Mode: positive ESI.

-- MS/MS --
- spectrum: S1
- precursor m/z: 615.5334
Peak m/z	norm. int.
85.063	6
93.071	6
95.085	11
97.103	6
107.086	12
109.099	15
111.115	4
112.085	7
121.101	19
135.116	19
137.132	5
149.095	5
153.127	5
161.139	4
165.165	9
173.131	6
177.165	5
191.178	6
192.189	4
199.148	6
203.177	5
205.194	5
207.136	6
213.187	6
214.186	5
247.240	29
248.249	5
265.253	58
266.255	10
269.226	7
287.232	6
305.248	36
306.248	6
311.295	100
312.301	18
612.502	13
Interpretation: Tentative composition C38H72NaO4+. This ion alone may not settle the call. Eluted at 11.9 min.

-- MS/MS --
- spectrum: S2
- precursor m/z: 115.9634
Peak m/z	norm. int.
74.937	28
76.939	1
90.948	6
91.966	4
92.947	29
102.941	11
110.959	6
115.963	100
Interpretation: Likely inorganic or metal-containing ion. Eluted at 12.7 min.

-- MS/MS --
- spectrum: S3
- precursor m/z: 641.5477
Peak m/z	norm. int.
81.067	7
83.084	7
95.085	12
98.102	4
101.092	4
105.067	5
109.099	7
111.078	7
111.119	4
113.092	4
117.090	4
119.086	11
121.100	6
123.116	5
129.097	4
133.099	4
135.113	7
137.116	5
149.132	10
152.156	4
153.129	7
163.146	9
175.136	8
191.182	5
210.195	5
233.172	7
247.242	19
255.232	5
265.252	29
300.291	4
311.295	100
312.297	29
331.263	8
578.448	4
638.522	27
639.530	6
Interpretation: Tentative composition C42H73O4+. Eluted at 11.8 min.
Assigned peaks: 95.085 = C7H11+ | 117.090 = C6H13O2+ | 119.086 = C9H11+ | 121.100 = C9H13+ | 123.116 = C9H15+ | 149.132 = C11H17+ | 247.242 = C18H31+ | 255.232 = C16H31O2+ | 265.252 = C18H33O+ | 311.295 = C20H39O2+ | 331.263 = C22H35O2+

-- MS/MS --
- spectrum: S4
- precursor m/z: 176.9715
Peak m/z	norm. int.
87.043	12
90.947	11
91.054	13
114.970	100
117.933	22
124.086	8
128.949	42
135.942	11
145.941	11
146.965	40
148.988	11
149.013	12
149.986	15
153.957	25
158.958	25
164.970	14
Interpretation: Likely inorganic or metal-containing ion. Eluted at 10.8 min.

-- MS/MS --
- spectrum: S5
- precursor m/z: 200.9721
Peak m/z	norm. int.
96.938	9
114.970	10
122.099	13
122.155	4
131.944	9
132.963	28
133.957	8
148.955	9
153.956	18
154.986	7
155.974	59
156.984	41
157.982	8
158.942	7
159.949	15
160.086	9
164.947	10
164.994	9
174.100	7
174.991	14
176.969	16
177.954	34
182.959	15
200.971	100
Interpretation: Likely inorganic or metal-containing ion. Eluted at 12.3 min.

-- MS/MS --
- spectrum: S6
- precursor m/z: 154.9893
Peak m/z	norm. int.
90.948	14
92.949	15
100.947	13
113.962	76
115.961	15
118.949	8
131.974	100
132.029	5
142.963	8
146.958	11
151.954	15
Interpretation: Likely inorganic or metal-containing ion. Eluted at 10.7 min.

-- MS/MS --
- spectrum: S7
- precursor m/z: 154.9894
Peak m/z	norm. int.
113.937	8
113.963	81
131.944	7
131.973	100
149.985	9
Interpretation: Likely inorganic or metal-containing ion. Eluted at 11.3 min.

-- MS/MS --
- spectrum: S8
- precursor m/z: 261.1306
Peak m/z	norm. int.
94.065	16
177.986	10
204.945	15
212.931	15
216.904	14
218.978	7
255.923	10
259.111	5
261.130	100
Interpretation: Tentative composition C10H22NaO6+. This ion alone may not settle the call. Eluted at 11.2 min.

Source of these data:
Source: Homo sapiens
Acquired on: maXis
Preparation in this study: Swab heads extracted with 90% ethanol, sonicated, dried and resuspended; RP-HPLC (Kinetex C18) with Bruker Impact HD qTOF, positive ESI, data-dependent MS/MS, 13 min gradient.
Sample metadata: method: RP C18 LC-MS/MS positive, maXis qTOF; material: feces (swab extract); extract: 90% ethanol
Data set: AMG 500 antibiotics 09222016
MassIVE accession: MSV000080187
